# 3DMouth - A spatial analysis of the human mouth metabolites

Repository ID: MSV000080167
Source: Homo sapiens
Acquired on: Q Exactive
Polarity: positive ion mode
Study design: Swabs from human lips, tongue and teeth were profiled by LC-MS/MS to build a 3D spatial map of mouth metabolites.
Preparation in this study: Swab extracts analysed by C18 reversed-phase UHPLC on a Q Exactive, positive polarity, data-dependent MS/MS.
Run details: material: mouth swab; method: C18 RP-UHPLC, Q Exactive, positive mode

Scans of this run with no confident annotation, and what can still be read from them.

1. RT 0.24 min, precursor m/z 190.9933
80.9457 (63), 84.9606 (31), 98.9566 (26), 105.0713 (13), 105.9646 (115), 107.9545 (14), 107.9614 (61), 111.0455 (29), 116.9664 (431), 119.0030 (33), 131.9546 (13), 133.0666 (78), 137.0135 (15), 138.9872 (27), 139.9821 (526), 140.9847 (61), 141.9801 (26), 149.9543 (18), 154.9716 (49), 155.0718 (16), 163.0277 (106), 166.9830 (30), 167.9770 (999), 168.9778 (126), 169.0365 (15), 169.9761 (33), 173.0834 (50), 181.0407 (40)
Reads as inorganic or metal-containing ion. (p = 0.80)

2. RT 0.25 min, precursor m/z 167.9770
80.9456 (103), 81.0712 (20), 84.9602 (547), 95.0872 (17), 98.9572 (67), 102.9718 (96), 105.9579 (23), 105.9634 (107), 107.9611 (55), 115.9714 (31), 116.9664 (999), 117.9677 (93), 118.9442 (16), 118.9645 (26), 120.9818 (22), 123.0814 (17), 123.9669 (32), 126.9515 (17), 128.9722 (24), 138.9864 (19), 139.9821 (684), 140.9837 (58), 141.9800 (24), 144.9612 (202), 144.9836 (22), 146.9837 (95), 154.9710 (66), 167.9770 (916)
Reads as inorganic or metal-containing ion. (p = 0.80)

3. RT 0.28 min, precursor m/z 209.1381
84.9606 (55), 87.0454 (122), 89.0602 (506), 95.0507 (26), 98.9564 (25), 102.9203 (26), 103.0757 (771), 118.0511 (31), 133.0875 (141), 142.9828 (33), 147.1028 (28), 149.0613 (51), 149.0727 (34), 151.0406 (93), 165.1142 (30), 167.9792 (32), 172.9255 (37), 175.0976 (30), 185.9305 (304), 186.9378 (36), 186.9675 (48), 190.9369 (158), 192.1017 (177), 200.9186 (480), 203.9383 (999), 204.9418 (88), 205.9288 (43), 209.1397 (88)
Composition C9H21O5+; not identified further. Some main peaks are unassigned, so the spectrum may be mixed.

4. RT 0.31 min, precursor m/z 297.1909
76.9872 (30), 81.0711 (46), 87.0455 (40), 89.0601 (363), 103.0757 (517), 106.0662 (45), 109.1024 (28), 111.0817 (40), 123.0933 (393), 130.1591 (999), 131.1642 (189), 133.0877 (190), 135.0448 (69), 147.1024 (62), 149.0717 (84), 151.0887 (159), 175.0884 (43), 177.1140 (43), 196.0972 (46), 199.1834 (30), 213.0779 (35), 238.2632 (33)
Best ion formula, uncertain: C13H29O7+.

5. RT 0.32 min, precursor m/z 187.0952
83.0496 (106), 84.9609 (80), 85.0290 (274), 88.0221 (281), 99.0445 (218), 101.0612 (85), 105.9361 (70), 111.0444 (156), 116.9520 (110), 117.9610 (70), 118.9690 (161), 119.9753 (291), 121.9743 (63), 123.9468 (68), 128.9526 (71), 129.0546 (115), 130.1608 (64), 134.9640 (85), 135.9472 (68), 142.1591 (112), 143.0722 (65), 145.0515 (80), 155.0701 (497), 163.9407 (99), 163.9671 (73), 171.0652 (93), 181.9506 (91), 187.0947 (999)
Precursor loses CH4O to 155.0701. No formula scored well. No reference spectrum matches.

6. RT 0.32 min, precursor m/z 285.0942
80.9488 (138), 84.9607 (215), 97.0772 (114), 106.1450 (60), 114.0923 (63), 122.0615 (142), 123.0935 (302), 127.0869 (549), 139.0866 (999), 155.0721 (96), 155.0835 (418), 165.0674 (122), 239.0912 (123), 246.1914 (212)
Best ion formula, uncertain: C11H18NaO7+. Another ion of the same compound would help confirm this.

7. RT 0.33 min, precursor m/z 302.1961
81.0704 (61, C6H9+), 84.0821 (35, C5H10N+), 85.0662 (32), 102.0917 (822, C5H12NO+), 103.0897 (15), 103.0962 (60), 122.0610 (26), 123.1169 (229, C9H15+), 124.1212 (16), 128.1087 (42, C7H14NO+), 140.0711 (8), 145.0514 (87, C6H9O4+), 155.0723 (31), 162.0759 (124, C6H12NO4+), 163.0813 (12), 184.1709 (10), 202.1071 (431, C9H16NO4+), 203.1109 (58), 216.1155 (15), 258.1276 (29), 302.1959 (999, precursor)
Tentatively CC1(C)CC(OC(=O)CCC(=O)O)CC(C)(C)N1CCO or a related isomer (C15H27NO5, [M+H]+). (p = 0.51).
Ranked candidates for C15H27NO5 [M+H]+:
CC1(C)CC(O)CC(C)(C)N1CCOC(=O)CCC(=O)O: 30%
CC1(C)CC(OC(=O)CCC(=O)O)CC(C)(C)N1CCO: 30%
other: 40%

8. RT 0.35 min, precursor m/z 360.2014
81.0715 (30), 84.0815 (34), 85.0296 (120, C4H5O2+), 85.0660 (29), 99.0456 (33), 102.0917 (924, C5H12NO+), 103.0958 (45), 118.0878 (170, C5H12NO2+), 123.1170 (257, C9H15+), 125.0225 (32), 127.0406 (32), 139.0877 (62), 203.0564 (65, C8H11O6+), 216.9687 (28), 220.0849 (153, C8H14NO6+), 232.9325 (48), 260.1132 (469, C11H18NO6+), 261.1183 (68), 315.1487 (47), 360.2018 (999, precursor)
Best ion formula, uncertain: C17H30NO7+. This scan alone may not settle the call. (p = 0.81)

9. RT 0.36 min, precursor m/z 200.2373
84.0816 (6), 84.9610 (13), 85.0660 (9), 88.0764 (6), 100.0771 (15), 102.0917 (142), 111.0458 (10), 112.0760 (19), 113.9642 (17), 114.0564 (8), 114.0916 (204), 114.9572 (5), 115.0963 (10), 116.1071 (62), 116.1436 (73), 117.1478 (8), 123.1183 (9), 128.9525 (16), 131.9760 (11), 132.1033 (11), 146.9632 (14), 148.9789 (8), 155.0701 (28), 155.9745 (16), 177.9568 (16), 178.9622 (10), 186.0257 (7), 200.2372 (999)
Best ion formula, uncertain: C13H30N+. This scan alone may not settle the call.

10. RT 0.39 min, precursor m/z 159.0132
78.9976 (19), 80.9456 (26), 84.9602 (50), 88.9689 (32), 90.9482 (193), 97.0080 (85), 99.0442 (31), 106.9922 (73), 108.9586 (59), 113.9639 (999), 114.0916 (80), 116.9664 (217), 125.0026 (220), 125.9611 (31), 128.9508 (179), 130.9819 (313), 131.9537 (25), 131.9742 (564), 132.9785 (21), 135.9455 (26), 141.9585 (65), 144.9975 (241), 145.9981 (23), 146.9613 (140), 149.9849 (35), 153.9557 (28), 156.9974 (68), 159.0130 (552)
Reads as inorganic or metal-containing ion. (p = 0.80)

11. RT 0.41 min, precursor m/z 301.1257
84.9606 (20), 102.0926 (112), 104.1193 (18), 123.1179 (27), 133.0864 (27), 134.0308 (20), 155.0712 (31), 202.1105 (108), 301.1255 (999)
By mass alone: 123.1179 C9H15+, 104.1193 C4H14N3+. No formula scored well. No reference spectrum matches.

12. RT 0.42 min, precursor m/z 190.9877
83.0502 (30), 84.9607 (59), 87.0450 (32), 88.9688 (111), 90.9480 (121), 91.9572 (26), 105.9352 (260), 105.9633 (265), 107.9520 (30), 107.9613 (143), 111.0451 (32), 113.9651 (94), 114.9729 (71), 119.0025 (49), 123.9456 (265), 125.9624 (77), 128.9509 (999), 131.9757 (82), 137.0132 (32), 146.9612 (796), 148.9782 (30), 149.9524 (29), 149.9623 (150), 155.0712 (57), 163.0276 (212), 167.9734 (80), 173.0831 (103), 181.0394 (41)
Reads as inorganic or metal-containing ion. (p = 0.80)

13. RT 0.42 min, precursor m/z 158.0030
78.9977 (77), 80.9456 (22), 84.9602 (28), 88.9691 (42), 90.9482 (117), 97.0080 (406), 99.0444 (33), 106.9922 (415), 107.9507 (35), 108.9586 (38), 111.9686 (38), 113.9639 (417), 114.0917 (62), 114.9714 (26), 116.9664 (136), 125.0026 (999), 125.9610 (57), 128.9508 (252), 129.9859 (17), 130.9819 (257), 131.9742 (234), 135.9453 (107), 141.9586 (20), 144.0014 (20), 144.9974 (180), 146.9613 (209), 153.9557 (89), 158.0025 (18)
Reads as inorganic or metal-containing ion. (p = 0.80)

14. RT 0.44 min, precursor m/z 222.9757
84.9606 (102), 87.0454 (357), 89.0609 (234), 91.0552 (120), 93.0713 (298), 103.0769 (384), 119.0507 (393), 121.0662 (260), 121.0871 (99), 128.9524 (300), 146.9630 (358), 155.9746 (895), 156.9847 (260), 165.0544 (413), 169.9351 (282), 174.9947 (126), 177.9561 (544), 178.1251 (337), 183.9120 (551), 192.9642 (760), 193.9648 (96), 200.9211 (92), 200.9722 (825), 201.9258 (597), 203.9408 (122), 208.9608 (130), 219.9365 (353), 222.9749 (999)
Reads as inorganic or metal-containing ion. (p = 0.80)

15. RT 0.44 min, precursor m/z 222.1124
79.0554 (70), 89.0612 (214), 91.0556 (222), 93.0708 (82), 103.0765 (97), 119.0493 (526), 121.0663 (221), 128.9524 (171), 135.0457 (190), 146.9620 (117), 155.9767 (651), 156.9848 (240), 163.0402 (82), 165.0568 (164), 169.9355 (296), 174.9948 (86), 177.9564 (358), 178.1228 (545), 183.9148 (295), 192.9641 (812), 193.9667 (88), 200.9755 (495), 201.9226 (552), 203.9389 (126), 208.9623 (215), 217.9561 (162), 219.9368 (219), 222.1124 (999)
Best ion formula, uncertain: C12H16NO3+. This scan alone may not settle the call. Some main peaks are unassigned, so the spectrum may be mixed.

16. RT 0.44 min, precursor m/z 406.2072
102.8833 (57), 108.0656 (50), 111.0450 (92, C6H7O2+), 117.9988 (56), 141.8965 (49), 155.0700 (975, C8H11O3+), 156.0749 (77), 159.8365 (65), 173.0832 (253, C8H13O4+), 178.1296 (60), 217.1084 (156, C10H17O5+), 303.0756 (56), 354.6930 (66), 381.4178 (65), 389.1802 (999, C18H29O9+ (NH3 lost)), 390.1916 (267)
Tentatively 1,4,7,14,17-pentaoxacyclotricosane-8,13,18,23-tetrone, O=C1CCCCC(=O)OCCOC(=O)CCCCC(=O)OCCOCCO1 or a related isomer (C18H28O9, [M+NH4]+). Class: Carboxylic acids and derivatives. (p = 0.52).
Ranked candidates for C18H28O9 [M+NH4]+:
1,4,7,14,17-pentaoxacyclotricosane-8,13,18,23-tetrone, O=C1CCCCC(=O)OCCOC(=O)CCCCC(=O)OCCOCCO1: 37%
other: 63%

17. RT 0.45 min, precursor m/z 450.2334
83.0503 (23), 83.0863 (11), 111.0442 (84, C6H7O2+), 127.0767 (48, C7H11O2+), 129.0557 (23), 155.0701 (999, C8H11O3+), 156.0758 (110), 173.0808 (210, C8H13O4+), 174.0868 (14), 199.0980 (12), 217.1067 (164, C10H17O5+), 261.1361 (23), 325.1261 (11), 345.1578 (14), 389.1813 (103, C18H29O9+ (C2H7NO lost)), 395.1556 (11), 433.2067 (820, C20H33O10+ (NH3 lost)), 434.2101 (249), 435.2202 (43)
[M+NH4]+ of C20H32O10, probably 1,4,7,14,17,20-hexaoxacyclohexacosane-8,13,21,26-tetrone, O=C1CCCCC(=O)OCCOCCOC(=O)CCCCC(=O)OCCOCCO1. (p = 0.74).
Ranked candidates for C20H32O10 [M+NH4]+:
1,4,7,14,17,20-hexaoxacyclohexacosane-8,13,21,26-tetrone, O=C1CCCCC(=O)OCCOCCOC(=O)CCCCC(=O)OCCOCCO1: 74%
other: 26%

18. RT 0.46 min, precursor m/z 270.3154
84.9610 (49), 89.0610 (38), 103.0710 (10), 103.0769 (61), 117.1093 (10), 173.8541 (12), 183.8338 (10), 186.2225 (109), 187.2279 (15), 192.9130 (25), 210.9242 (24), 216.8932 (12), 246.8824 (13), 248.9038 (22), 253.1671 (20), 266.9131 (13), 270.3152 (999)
Best ion formula, uncertain: C18H40N+.

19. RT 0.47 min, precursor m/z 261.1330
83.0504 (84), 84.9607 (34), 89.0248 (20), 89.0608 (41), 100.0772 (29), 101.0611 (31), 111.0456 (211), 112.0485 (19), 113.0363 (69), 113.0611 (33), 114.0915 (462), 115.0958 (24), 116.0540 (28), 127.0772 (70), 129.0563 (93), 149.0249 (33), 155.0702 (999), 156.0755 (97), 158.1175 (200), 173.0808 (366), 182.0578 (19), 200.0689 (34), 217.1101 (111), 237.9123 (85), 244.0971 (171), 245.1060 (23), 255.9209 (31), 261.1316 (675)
Likely magnesium adduct ion: MgC12H19N3O2+. (p = 0.65)
